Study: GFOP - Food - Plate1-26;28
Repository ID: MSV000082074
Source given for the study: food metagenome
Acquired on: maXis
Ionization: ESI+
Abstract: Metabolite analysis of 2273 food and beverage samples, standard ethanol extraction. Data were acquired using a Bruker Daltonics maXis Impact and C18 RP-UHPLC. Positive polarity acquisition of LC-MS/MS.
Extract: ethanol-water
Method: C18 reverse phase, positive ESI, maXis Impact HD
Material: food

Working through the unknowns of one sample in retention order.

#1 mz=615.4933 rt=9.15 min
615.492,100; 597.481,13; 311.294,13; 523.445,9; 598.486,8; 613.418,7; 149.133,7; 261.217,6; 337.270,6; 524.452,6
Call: Precursor loses H2O to 597.481. Small ions: 149.133 C11H17+.

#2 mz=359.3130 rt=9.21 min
95.086,100 [C7H11+]; 341.301,52; 109.100,44 [C8H13+]; 85.101,35 [C6H13+]; 123.116,34 [C9H15+]; 81.070,31 [C6H9+]; 137.131,23; 267.266,21; 71.087,18 [C5H11+]; 285.276,18
Call: Probably MG 18:0, C21H42O4, as [M+H]+.

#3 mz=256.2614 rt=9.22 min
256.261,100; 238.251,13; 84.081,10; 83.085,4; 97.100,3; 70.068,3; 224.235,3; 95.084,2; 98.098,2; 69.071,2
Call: Precursor loses H2O to 238.251, CH4O to 224.235. Small ions: 97.100 C7H13+, 84.081 C5H10N+, 83.085 C6H11+. Often a marker: 84.081 (lysine or pipecolate immonium); isomers are possible.

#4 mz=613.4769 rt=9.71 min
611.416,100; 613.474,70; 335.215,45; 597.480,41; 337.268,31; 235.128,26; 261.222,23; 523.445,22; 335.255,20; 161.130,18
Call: No annotation.

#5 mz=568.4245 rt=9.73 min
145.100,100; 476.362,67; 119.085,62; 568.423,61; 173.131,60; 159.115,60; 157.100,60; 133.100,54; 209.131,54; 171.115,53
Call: No annotation.

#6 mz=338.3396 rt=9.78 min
338.340,100 [C22H44NO+ precursor]; 97.101,89 [C7H13+]; 135.115,85; 114.091,59 [C6H12NO+]; 149.131,57; 83.085,51 [C6H11+]; 111.079,48; 303.303,43 [C22H39+ (H2O + NH3 lost)]; 121.100,43; 128.106,41
Call: Ion C22H44NO+, likely [M+H]+ of C22H43NO; structure open.

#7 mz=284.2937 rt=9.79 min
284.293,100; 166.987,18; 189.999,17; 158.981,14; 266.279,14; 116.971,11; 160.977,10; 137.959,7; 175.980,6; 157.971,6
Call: Ion formula C18H38NO+; adduct and structure open. This scan alone may not settle the call.

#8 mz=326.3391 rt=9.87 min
326.339,100 [C21H44NO+ precursor]; 284.293,12 [C18H38NO+ (C3H6 lost)]; 74.060,3 [C3H8NO+]; 285.295,2; 324.324,2; 184.072,1
Call: Best ion formula, uncertain: C21H44NO+. This scan alone may not settle the call.

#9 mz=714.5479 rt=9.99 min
262.251,100 [C18H32N+]; 516.475,26; 534.486,21 [C34H64NO3+]; 263.254,19; 280.262,13 [C18H34NO+]; 250.251,11 [C17H32N+]; 517.479,10; 696.537,8 [C40H74NO8+ (H2O lost)]; 535.488,7; 518.488,7
Call: A weak lead: HexCer 34:2;O3, C40H75NO9, [M+H]+.

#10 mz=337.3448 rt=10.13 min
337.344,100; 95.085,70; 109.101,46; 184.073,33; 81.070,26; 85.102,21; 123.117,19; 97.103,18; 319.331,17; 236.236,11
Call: Small ions: 123.117 C9H15+, 85.102 C6H13+, 81.070 C6H9+.

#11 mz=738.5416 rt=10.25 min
738.545,100 [C42H77NO7P+ precursor]; 597.485,22; 598.488,11; 184.072,8; 601.517,5 [C39H69O4+]; 599.492,3; 306.278,2 [C20H36NO+]; 602.525,2 [C35H73NO4P+]; 337.274,1 [C21H37O3+]; 304.263,1 [C20H34NO+]
Call: Ion formula C42H77NO7P+; adduct and structure open. This scan alone may not settle the call.

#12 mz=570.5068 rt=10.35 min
552.498,100 [C34H66NO4+ (H2O lost)]; 280.263,86 [C18H34NO+]; 262.251,83 [C18H32N+]; 298.272,46 [C18H36NO2+]; 553.501,39; 534.484,29 [C34H64NO3+ (2 H2O lost)]; 263.250,25; 281.266,15; 272.258,15 [C16H34NO2+]; 535.491,15
Call: Ion C34H68NO5+, likely [M+H]+ of C34H67NO5; structure open.

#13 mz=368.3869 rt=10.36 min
368.387,100 [C24H50NO+ precursor]; 256.263,14 [C16H34NO+]; 144.138,4 [C8H18NO+]; 172.171,2; 257.266,2; 256.231,1
Call: [M+H]+ of C24H49NO; a weak lead is N-octylhexadecanamide, CCCCCCCCCCCCCCCC(=O)NCCCCCCCC or something close to it. Likely class: Fatty Acyls.
Structure candidates for C24H49NO [M+H]+, most likely first: 52% N-octylhexadecanamide, CCCCCCCCCCCCCCCC(=O)NCCCCCCCC; 7% 14-methyl-N-octylpentadecanamide, CCCCCCCCNC(=O)CCCCCCCCCCCCC(C)C; 41% not listed

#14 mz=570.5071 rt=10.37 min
280.262,100 [C18H34NO+]; 552.497,97 [C34H66NO4+ (H2O lost)]; 262.252,90 [C18H32N+]; 298.273,57 [C18H36NO2+]; 553.499,40; 534.487,26 [C34H64NO3+ (2 H2O lost)]; 263.240,20; 281.265,17; 272.258,14 [C16H34NO2+]; 245.225,14 [C18H29+]
Call: Ion C34H68NO5+, likely [M+H]+ of C34H67NO5; structure open.

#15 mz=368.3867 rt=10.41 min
368.388,100 [C24H50NO+ precursor]; 144.137,20 [C8H18NO+]; 284.295,4 [C18H38NO+ (C6H12 lost)]; 145.141,3; 282.314,2 [C19H40N+ (C5H10O lost)]; 242.281,1; 311.292,1
Call: Best ion formula, uncertain: C24H50NO+.
Structure candidates, most likely first: 10% N-hexyloctadecanamide, CCCCCCCCCCCCCCCCCC(=O)NCCCCCC as [M+H]+; 8% cethexonium, CCCCCCCCCCCCCCCC[N+](C)(C)C1CCCCC1O as [M]+; 82% not listed
